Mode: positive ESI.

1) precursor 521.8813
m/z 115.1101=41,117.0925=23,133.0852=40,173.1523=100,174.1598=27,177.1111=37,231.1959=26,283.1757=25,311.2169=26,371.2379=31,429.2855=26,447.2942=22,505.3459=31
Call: By mass alone: 174.1598 C8H20N3O+, 117.0925 C6H13O2+. Elutes at 10.5 min.

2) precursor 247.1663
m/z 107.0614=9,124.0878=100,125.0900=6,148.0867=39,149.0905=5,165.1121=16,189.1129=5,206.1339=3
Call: Ion formula probably C12H19N6+. Confidence 0.74. Elutes at 14.1 min.

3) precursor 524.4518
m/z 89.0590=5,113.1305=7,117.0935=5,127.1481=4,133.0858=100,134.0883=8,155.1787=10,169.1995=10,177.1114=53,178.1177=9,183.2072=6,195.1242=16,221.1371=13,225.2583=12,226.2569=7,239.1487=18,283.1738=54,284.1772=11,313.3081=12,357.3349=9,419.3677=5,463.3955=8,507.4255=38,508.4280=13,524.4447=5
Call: Losses from the precursor: NH3 to 507.4255. Main product ions: 507.4255 C28H59O7+, 283.1738 C12H27O7+, 239.1487 C10H23O6+, 195.1242 C8H19O5+. [M+NH4]+ of C28H58O7; a weak lead is CCCCCCCCCCCCCCCCOCCOCCOCCOCCOCCOCCO or something close to it. Class: Organooxygen compounds. Confidence 0.52. Elutes at 10.4 min.
Ranked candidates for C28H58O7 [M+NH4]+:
  CCCCCCCCCCCCCCCCOCCOCCOCCOCCOCCOCCO, p=0.41
  none of these, p=0.59

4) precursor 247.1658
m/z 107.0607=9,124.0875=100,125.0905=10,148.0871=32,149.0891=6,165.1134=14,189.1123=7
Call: Ion formula probably C12H19N6+. Confidence 0.74. Elutes at 14.1 min.

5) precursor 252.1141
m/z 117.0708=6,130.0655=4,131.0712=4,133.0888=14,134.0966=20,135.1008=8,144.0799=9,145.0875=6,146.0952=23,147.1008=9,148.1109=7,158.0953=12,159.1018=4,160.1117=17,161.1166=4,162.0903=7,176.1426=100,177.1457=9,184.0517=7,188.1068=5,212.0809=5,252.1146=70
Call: Candidate ion formulas, none certain: C14H19ClNO+ (81% of fragment height). Elutes at 14.1 min.

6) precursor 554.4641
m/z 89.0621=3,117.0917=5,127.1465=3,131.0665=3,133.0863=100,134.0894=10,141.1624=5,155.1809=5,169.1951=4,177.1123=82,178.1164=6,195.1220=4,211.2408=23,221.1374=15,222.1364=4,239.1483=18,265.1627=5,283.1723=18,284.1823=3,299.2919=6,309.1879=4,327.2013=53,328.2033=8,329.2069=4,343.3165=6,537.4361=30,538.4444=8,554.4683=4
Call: Losses from the precursor: NH3 to 537.4361. Main product ions: 537.4361 C29H61O8+, 327.2013 C14H31O8+, 299.2919 C19H39O2+, 283.1723 C12H27O7+, 239.1483 C10H23O6+, 211.2408 C15H31+. [M+NH4]+ of C29H60O8; a weak lead is CCCCCCCCCCCCCCCOCCOCCOCCOCCOCCOCCOCCO or something close to it. Class: Organooxygen compounds. Confidence 0.55. Elutes at 10.0 min.
Ranked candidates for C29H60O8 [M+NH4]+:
  CCCCCCCCCCCCCCCOCCOCCOCCOCCOCCOCCOCCO, p=0.55
  none of these, p=0.45

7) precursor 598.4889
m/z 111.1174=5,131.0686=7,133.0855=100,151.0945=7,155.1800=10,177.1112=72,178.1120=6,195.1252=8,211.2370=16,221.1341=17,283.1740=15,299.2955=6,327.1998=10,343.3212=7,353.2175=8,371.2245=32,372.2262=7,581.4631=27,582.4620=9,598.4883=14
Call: Losses from the precursor: NH3 to 581.4631. [M+NH4]+ of C31H64O9; a weak lead is CCCCCCCCCCCCCCCOCCOCCOCCOCCOCCOCCOCCOCCO or something close to it. Class: Organooxygen compounds. Confidence 0.51. Elutes at 9.9 min.
Ranked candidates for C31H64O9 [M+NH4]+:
  CCCCCCCCCCCCCCCOCCOCCOCCOCCOCCOCCOCCOCCO, p=0.41
  none of these, p=0.59

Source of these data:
Organism listed for the study: Homo sapiens
Mass spectrometer: maXis
Run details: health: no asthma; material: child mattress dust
Project: Mattress Dust
